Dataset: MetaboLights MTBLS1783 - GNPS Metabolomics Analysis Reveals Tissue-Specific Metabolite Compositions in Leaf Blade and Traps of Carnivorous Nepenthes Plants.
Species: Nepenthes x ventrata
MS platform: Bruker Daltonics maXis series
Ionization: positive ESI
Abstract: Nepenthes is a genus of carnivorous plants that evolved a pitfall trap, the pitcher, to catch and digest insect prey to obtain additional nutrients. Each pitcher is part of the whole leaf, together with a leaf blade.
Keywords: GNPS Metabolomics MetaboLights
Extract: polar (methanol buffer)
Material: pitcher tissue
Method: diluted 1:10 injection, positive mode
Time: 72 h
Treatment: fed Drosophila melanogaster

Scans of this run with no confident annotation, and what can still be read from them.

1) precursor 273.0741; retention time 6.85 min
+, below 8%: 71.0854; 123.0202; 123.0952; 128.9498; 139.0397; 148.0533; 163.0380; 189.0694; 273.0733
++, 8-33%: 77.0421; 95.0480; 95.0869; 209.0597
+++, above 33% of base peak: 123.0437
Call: Ion formula probably C15H13O5+. Estimated probability 0.78.
Annotated peaks: 273.0733 precursor; 209.0597 C14H9O2+; 163.0380 C9H7O3+; 139.0397 C7H7O3+; 123.0437 C7H7O2+; 95.0480 C6H7O+

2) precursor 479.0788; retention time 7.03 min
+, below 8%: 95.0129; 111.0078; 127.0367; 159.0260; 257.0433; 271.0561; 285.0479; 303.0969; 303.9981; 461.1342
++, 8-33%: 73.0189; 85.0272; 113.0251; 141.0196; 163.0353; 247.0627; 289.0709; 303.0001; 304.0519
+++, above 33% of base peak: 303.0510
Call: Tentatively Quercetin-3-O-glucuronide, O=C(O)C1OC(Oc2c(-c3ccc(O)c(O)c3)oc3cc(O)cc(O)c3c2=O)C(O)C(O)C1O or a related isomer (C21H18O13, [M+H]+). A better scan would help confirm this. Estimated probability 0.57.
Annotated peaks: 303.0510 C15H11O7+; 303.0001 C10H7O11+; 289.0709 C15H13O6+; 257.0433 C14H9O5+; 111.0078 C5H3O3+; 95.0129 C5H3O2+; 85.0272 C4H5O2+
Chance of each structure for C21H18O13 [M+H]+: Quercetin-3-O-glucuronide, O=C(O)C1OC(Oc2c(-c3ccc(O)c(O)c3)oc3cc(O)cc(O)c3c2=O)C(O)C(O)C1O (0.57); none of these (0.43)

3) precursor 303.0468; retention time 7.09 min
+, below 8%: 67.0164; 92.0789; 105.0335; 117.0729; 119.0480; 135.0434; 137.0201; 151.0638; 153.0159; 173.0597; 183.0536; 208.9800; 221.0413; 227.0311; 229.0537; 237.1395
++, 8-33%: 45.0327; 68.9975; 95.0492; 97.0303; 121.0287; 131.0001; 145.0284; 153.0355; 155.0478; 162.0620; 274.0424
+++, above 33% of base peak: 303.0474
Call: Ion formula probably C13H12NaO7+. Estimated probability 0.84.
Annotated peaks: 303.0474 precursor; 274.0424 C12H11NaO6+•; 227.0311 C11H8NaO4+; 221.0413 C9H10NaO5+; 173.0597 C11H9O2+; 155.0478 C11H7O+; 153.0159 C5H6NaO4+; 145.0284 C9H5O2+; 137.0201 C5H6NaO3+; 135.0434 C8H7O2+; 121.0287 C7H5O2+; 119.0480 C8H7O+; 105.0335 C7H5O+; 95.0492 C6H7O+; 68.9975 C3HO2+; 67.0164 C2H4NaO+; 45.0327 C2H5O+

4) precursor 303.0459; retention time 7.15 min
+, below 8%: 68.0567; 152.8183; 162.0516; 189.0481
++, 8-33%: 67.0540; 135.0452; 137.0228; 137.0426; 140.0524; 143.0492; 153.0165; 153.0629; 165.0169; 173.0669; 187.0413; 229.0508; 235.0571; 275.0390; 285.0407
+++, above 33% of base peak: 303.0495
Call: Ion formula probably C13H12NaO7+. A better scan would help confirm this.

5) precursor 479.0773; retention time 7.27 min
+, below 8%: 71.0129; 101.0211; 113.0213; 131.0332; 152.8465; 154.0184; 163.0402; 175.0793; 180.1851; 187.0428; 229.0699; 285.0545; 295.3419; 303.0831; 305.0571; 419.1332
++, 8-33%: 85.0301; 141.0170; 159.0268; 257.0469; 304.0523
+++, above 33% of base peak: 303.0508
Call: Tentatively Quercetin-3-O-glucuronide, O=C(O)C1OC(Oc2c(-c3ccc(O)c(O)c3)oc3cc(O)cc(O)c3c2=O)C(O)C(O)C1O or a related isomer (C21H18O13, [M+H]+). A better scan would help confirm this. Estimated probability 0.57.
Annotated peaks: 303.0508 C15H11O7+; 229.0699 C10H13O6+; 141.0170 C6H5O4+; 131.0332 C5H7O4+; 71.0129 C3H3O2+
Chance of each structure for C21H18O13 [M+H]+: Quercetin-3-O-glucuronide, O=C(O)C1OC(Oc2c(-c3ccc(O)c(O)c3)oc3cc(O)cc(O)c3c2=O)C(O)C(O)C1O (0.57); none of these (0.43)

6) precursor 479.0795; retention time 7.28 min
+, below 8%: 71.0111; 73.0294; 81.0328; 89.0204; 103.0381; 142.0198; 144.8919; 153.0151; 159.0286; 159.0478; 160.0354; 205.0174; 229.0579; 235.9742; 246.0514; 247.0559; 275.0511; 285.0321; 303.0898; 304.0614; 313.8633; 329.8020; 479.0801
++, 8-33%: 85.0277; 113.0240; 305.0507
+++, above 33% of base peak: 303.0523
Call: Likely Quercetin-3-O-glucuronide, O=C(O)C1OC(Oc2c(-c3ccc(O)c(O)c3)oc3cc(O)cc(O)c3c2=O)C(O)C(O)C1O or a close isomer (C21H18O13, [M+H]+).

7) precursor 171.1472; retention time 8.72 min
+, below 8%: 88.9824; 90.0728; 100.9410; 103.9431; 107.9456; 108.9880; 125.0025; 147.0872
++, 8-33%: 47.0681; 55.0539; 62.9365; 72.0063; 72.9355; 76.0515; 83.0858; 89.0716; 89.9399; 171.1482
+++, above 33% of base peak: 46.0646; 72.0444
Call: Ion C9H19N2O+, likely [M+H]+ of C9H18N2O; structure open. Class: Organic carbonic acids and derivatives. A better scan would help confirm this. Estimated probability 0.92.
Annotated peaks: 171.1482 precursor; 89.0716 C3H9N2O+; 83.0858 C6H11+; 72.0444 C3H6NO+; 55.0539 C4H7+; 46.0646 C2H8N+
Chance of each structure for C9H18N2O [M+H]+: 3-Cyclohexyl-1,1-dimethylurea, CN(C)C(=O)NC1CCCCC1 (0.35); none of these (0.65)

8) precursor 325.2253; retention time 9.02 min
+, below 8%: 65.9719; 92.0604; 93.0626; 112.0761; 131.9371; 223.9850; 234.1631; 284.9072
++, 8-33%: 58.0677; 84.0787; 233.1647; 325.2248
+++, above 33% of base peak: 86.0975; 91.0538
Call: Ion formula C21H29N2O+; adduct and structure open. A better scan would help confirm this. Estimated probability 0.93.
Annotated peaks: 325.2248 precursor; 233.1647 C14H21N2O+; 112.0761 C6H10NO+; 91.0538 C7H7+
